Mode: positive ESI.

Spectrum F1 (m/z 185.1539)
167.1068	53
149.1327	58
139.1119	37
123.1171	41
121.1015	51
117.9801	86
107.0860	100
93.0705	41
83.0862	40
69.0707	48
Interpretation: Low-mass fragments fit 123.1171 C9H15+, 83.0862 C6H11+, 69.0707 C5H9+. No formula scored well. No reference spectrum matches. It comes off at 24.9 min.

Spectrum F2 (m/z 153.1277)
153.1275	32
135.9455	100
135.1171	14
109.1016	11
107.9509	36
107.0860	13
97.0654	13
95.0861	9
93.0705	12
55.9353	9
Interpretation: Low-mass fragments fit 109.1016 C8H13+, 107.0860 C8H11+, 97.0654 C6H9O+, 95.0861 C7H11+, 93.0705 C7H9+. No formula scored well. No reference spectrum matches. It comes off at 25.2 min.

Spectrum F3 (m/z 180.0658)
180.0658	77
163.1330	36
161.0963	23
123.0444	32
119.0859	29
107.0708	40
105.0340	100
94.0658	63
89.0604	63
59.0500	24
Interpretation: Low-mass fragments fit 123.0444 C7H7O2+, 94.0658 C6H8N+, 59.0500 C3H7O+. No formula scored well. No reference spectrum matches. It comes off at 25.6 min.

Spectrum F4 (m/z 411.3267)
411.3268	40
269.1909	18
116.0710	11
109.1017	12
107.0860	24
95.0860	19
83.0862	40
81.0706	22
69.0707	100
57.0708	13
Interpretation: Low-mass fragments fit 116.0710 C5H10NO2+, 109.1017 C8H13+, 107.0860 C8H11+, 95.0860 C7H11+, 83.0862 C6H11+, 81.0706 C6H9+, 69.0707 C5H9+, 57.0708 C4H9+. No formula scored well. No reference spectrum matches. It comes off at 24.2 min.

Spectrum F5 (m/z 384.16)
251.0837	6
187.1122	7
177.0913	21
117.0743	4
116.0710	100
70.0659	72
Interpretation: Low-mass fragments fit 116.0710 C5H10NO2+, 70.0659 C4H8N+. Often a marker: 70.0659 (proline immonium); isomers are possible. No formula scored well. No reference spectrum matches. It comes off at 25.0 min.

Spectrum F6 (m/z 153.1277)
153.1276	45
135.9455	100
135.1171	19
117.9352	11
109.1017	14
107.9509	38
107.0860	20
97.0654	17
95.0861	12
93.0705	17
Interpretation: Low-mass fragments fit 109.1017 C8H13+, 107.0860 C8H11+, 97.0654 C6H9O+, 95.0861 C7H11+, 93.0705 C7H9+. No formula scored well. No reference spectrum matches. It comes off at 25.9 min.

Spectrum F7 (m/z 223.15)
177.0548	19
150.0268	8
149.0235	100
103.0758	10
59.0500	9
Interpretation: Low-mass fragments fit 59.0500 C3H7O+. No formula scored well. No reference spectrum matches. It comes off at 26.1 min.

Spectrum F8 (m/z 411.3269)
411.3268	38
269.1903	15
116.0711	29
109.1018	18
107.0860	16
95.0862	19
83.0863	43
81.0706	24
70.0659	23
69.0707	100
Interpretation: Low-mass fragments fit 116.0711 C5H10NO2+, 109.1018 C8H13+, 107.0860 C8H11+, 95.0862 C7H11+, 83.0863 C6H11+, 81.0706 C6H9+, 70.0659 C4H8N+, 69.0707 C5H9+. Often a marker: 70.0659 (proline immonium); isomers are possible. No formula scored well. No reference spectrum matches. It comes off at 25.0 min.

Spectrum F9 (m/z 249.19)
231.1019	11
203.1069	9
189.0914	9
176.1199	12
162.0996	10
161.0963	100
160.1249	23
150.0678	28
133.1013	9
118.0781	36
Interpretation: No formula scored well. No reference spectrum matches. It comes off at 23.7 min.

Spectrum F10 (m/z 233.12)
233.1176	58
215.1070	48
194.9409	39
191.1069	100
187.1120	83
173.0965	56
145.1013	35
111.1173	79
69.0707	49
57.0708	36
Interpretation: Low-mass fragments fit 111.1173 C8H15+, 69.0707 C5H9+, 57.0708 C4H9+. No formula scored well. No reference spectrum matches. It comes off at 26.1 min.

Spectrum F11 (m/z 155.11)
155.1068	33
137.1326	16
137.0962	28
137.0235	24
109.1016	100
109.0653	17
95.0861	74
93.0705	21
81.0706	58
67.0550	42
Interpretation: No formula scored well. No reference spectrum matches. It comes off at 24.5 min.

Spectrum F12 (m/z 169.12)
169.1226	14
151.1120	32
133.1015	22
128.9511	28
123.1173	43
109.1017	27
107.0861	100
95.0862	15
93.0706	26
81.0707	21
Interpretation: Low-mass fragments fit 95.0862 C7H11+, 93.0706 C7H9+. No formula scored well. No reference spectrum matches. It comes off at 25.8 min.

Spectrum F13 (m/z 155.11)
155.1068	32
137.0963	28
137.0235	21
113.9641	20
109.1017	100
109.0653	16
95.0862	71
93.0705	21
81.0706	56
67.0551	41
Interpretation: No formula scored well. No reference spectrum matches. It comes off at 25.6 min.

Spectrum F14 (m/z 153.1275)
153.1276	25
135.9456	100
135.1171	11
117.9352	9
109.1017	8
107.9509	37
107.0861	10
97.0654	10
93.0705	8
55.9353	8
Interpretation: Low-mass fragments fit 109.1017 C8H13+, 107.0861 C8H11+, 97.0654 C6H9O+, 93.0705 C7H9+. No formula scored well. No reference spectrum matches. It comes off at 24.0 min.

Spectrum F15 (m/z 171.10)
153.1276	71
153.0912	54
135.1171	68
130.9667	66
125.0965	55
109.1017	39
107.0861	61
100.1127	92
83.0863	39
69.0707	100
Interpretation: Low-mass fragments fit 125.0965 C8H13O+. No formula scored well. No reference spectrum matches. It comes off at 24.9 min.

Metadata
Source: Aspergillus aculeatus
Instrument: Q Exactive
Project: FAC-MS A terreus
Tags: FAC-MS
